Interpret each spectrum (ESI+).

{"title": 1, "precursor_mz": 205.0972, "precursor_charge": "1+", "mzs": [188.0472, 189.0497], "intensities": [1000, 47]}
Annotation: Tentative composition C11H13N2O2+. This ion alone may not settle the call. Some main peaks are unassigned, so the spectrum may be mixed. tR 1030 s. CE 35.

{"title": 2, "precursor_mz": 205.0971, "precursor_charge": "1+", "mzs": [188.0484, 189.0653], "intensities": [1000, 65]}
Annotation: Tentative composition C11H13N2O2+. This ion alone may not settle the call. Some main peaks are unassigned, so the spectrum may be mixed. tR 1031 s. CE 35.

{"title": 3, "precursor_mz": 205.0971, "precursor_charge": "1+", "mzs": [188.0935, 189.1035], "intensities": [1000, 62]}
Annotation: Tentative composition C11H13N2O2+. This scan alone may not settle the call. (p = 0.79). tR 1032 s. CE 35.

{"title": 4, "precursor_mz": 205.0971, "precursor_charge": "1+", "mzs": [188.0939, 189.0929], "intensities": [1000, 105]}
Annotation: Tentative composition C11H13N2O2+. (p = 0.80). tR 1033 s. CE 35.

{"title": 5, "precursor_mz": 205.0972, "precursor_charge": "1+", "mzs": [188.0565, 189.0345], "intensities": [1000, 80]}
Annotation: Tentative composition C11H13N2O2+. This ion alone may not settle the call. tR 1034 s. CE 35.

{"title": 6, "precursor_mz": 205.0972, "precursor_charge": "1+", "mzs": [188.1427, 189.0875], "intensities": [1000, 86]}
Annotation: Tentative composition C11H13N2O2+. This scan alone may not settle the call. Some main peaks are unassigned, so the spectrum may be mixed. tR 1034 s. CE 35.

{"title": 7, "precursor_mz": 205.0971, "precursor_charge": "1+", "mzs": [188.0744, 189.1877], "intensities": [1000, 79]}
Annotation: Composition C11H13N2O2+; not identified further. This scan alone may not settle the call. tR 1036 s. CE 35.

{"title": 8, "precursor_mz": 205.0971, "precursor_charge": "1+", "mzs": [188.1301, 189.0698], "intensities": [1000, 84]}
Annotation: Tentative composition C11H13N2O2+. This ion alone may not settle the call. Some main peaks are unassigned, so the spectrum may be mixed. tR 1036 s. CE 35.

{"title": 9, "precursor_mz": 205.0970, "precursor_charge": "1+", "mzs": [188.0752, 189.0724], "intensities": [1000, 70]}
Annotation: Composition C11H13N2O2+; not identified further. This scan alone may not settle the call. Some main peaks are unassigned, so the spectrum may be mixed. tR 1037 s. CE 35.

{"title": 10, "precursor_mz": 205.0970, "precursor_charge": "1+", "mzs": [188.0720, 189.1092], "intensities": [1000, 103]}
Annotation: Tentatively Tryptophan, NC(Cc1c[nH]c2ccccc12)C(=O)O (C11H12N2O2, [M+H]+). This scan alone may not settle the call. (p = 0.70). tR 1038 s. CE 35.
Fragment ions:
188.0720: C11H10NO2+ (NH3 lost)
Structure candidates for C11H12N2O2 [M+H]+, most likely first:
Tryptophan, NC(Cc1c[nH]c2ccccc12)C(=O)O, p=0.70
2-(1H-indol-3-ylmethylamino)acetic acid, O=C(O)CNCc1c[nH]c2ccccc12, p=0.04
other, p=0.26

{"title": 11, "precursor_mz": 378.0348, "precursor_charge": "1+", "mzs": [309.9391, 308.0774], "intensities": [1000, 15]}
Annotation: Reads as inorganic or metal-containing ion. This scan alone may not settle the call. (p = 0.78). tR 1038 s. CE 35.

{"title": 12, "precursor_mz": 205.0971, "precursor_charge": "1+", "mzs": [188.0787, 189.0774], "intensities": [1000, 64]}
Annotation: Tentative composition C11H13N2O2+. Some main peaks are unassigned, so the spectrum may be mixed. tR 1039 s. CE 35.

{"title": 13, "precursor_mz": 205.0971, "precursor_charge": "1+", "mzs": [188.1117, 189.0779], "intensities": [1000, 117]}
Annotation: Composition C11H13N2O2+; not identified further. This scan alone may not settle the call. Some main peaks are unassigned, so the spectrum may be mixed. tR 1039 s. CE 35.

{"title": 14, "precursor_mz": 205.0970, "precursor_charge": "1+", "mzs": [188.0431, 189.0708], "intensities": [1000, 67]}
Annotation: Composition C11H13N2O2+; not identified further. This scan alone may not settle the call. Some main peaks are unassigned, so the spectrum may be mixed. tR 1041 s. CE 35.

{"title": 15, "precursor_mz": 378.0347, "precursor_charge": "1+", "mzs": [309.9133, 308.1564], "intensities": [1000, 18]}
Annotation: Reads as inorganic or metal-containing ion. This scan alone may not settle the call. (p = 0.78). tR 1042 s. CE 35.

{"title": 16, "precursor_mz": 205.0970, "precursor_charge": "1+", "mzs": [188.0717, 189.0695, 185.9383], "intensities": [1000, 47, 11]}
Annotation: Composition C11H13N2O2+; not identified further. This scan alone may not settle the call. (p = 0.90). tR 1043 s. CE 35.
Fragment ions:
188.0717: C11H10NO2+ (NH3 lost)

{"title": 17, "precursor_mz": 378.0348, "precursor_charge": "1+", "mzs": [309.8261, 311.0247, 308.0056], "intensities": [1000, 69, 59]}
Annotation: Reads as inorganic or metal-containing ion. This scan alone may not settle the call. (p = 0.78). tR 1049 s. CE 35.

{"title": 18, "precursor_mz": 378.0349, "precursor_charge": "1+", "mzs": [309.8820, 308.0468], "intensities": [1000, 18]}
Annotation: Reads as inorganic or metal-containing ion. This scan alone may not settle the call. (p = 0.78). tR 1056 s. CE 35.

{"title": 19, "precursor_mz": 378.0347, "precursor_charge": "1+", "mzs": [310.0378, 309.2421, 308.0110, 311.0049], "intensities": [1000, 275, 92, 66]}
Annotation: Reads as inorganic or metal-containing ion. This scan alone may not settle the call. (p = 0.78). tR 1057 s. CE 35.

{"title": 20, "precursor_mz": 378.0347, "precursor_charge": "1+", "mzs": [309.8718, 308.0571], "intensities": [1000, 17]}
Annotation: Reads as inorganic or metal-containing ion. This scan alone may not settle the call. (p = 0.78). tR 1061 s. CE 35.

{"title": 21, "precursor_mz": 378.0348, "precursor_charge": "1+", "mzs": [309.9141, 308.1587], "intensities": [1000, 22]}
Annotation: Reads as inorganic or metal-containing ion. This scan alone may not settle the call. (p = 0.78). tR 1063 s. CE 35.

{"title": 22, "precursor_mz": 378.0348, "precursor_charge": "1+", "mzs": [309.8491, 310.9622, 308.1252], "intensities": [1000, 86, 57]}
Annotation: Reads as inorganic or metal-containing ion. This scan alone may not settle the call. (p = 0.78). tR 1070 s. CE 35.

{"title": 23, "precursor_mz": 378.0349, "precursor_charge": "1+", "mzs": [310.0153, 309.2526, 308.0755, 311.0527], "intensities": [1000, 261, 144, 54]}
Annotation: Reads as inorganic or metal-containing ion. This scan alone may not settle the call. (p = 0.78). tR 1097 s. CE 35.

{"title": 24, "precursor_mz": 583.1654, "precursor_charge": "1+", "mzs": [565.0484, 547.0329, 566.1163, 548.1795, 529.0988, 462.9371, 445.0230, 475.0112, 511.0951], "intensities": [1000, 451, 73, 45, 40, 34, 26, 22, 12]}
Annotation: Tentative composition C26H31O15+. This ion alone may not settle the call. Some main peaks are unassigned, so the spectrum may be mixed. tR 1098 s. CE 35.

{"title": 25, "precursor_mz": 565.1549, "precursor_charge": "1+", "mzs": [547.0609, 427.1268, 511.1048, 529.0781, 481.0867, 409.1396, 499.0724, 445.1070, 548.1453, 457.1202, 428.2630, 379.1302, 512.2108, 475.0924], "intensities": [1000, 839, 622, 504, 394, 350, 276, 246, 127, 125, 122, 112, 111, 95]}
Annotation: Tentative composition C26H29O14+. This scan alone may not settle the call. Some main peaks are unassigned, so the spectrum may be mixed. tR 1098 s. CE 35.

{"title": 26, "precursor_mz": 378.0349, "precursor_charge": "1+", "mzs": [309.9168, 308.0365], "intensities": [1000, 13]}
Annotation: Reads as inorganic or metal-containing ion. This scan alone may not settle the call. (p = 0.78). tR 1099 s. CE 35.

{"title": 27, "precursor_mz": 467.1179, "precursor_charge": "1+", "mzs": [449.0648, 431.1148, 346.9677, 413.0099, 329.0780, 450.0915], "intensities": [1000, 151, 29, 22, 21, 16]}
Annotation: Tentative composition C21H23O12+. This ion alone may not settle the call. Some main peaks are unassigned, so the spectrum may be mixed. tR 1109 s. CE 35.

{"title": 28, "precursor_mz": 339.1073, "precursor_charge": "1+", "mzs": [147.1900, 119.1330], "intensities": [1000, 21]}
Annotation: Reads as siloxane background ion. This scan alone may not settle the call. (p = 0.93). tR 1109 s. CE 35.

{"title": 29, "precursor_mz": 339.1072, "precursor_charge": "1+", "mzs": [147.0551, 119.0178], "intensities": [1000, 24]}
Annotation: Reads as siloxane background ion. This scan alone may not settle the call. (p = 0.93). tR 1111 s. CE 35.

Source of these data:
Listed for the study as a whole: Jatropha curcas, blank sample
MS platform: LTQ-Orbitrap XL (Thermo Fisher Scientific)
Sample: tissue: fruit; isolate: KDRI2022_SE15_JC0001; organism: Jatropha curcas; dev stage: stage 1 (female flower-buds)
Study: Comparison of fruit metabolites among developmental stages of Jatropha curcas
